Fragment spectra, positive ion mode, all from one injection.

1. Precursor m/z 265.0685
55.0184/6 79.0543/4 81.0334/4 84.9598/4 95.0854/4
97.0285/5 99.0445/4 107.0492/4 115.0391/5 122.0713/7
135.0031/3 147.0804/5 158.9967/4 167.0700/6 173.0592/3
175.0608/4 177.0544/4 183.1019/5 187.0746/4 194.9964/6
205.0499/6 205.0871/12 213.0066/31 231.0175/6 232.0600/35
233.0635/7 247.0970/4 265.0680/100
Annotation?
Small ions: 115.0391 C5H7O3+, 99.0445 C5H7O2+, 95.0854 C7H11+, 79.0543 C6H7+, 55.0184 C3H3O+. Elutes at 1.4 min.

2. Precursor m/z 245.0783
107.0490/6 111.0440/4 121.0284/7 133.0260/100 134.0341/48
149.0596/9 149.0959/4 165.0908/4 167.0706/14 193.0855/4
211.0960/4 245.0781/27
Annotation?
Best ion formula, uncertain: C12H14NaO4+. Estimated probability 0.60. Elutes at 1.4 min.
Peak formulas, by exact mass: 107.0490: C7H7O+ | 111.0440: C6H7O2+ | 121.0284: C7H5O2+ | 133.0260: C6H6NaO2+ | 149.0596: C9H9O2+ (loss of C3H5NaO2) | 167.0706: C9H11O3+ (loss of C3H3NaO) | 245.0781: precursor

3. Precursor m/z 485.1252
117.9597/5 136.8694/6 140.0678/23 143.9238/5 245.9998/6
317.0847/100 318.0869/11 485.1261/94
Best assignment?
Best ion formula, uncertain: C19H26NaO13+. Estimated probability 0.51. Elutes at 1.4 min.
Structure candidates for C19H26O13 [M+Na]+, most likely first: COc1cc(C(=O)OC2OC(COC3OCC(O)(CO)C3O)C(O)C(O)C2O)ccc1O 0.12 | none of these 0.88

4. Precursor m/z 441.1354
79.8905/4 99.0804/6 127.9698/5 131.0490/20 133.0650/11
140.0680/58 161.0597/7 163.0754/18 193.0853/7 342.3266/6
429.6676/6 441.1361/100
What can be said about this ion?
Likely formula C18H26O11 ([M+Na]+, ion C18H26NaO11+). A better scan would help confirm this. Estimated probability 0.84. Elutes at 1.4 min.
Peak formulas, by exact mass: 99.0804: C6H11O+ | 131.0490: C9H7O+ | 133.0650: C9H9O+ | 161.0597: C10H9O2+ | 163.0754: C10H11O2+ | 193.0853: C11H13O3+ | 441.1361: precursor

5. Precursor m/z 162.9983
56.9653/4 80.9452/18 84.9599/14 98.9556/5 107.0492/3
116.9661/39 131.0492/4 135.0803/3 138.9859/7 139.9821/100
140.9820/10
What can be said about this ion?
Reads as inorganic or metal-containing ion. Estimated probability 0.80. Elutes at 1.4 min.

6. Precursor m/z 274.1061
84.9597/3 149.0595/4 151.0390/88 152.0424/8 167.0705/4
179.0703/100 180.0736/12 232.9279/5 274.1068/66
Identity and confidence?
Tentative formulas, best first: C15H16NO4+, score 0.83. The first would be C15H15NO4 as [M+H]+. Under C15H16NO4+: fragment formulas: 179.0703 C10H11O3+, 167.0705 C9H11O3+, 151.0390 C8H7O3+. Elutes at 1.4 min.

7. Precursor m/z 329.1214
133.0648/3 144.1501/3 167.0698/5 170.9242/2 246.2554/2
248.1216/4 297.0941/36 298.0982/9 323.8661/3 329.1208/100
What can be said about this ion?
Best ion formula, uncertain: C15H21O8+. This ion alone may not settle the call. Elutes at 1.4 min.

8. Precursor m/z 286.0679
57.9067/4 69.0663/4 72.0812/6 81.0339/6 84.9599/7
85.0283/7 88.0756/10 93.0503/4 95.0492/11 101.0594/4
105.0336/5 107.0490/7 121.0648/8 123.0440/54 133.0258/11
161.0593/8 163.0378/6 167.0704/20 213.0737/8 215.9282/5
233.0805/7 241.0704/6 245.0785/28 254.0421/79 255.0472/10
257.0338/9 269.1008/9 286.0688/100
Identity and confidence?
Likely formula C13H13NO5 ([M+Na]+, ion C13H13NNaO5+). A better scan would help confirm this. Estimated probability 0.77. Elutes at 1.4 min.
Peak formulas, by exact mass: 81.0339: C5H5O+ | 85.0283: C4H5O2+ | 95.0492: C6H7O+ | 101.0594: C5H9O2+ | 105.0336: C7H5O+ | 107.0490: C7H7O+ | 121.0648: C8H9O+ | 123.0440: C7H7O2+ | 133.0258: C6H6NaO2+ | 161.0593: C10H9O2+ | 167.0704: C9H11O3+ | 233.0805: C13H13O4+ (loss of NNaO) | 254.0421: C12H9NNaO4+ (loss of CH4O) | 286.0688: precursor

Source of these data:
Organism or sample type: Mus musculus
Instrument: Q Exactive
Study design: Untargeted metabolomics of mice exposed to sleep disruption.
Preparation in this study: C18 reversed-phase UHPLC with Thermo Q Exactive, positive polarity LC-MS/MS.
Treatment: sleep disruption (group not specified)
Method: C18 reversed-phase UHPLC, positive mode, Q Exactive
Strain: C57BL/6N
Study: ONR MouseStudy
Keywords: Sleep disruption
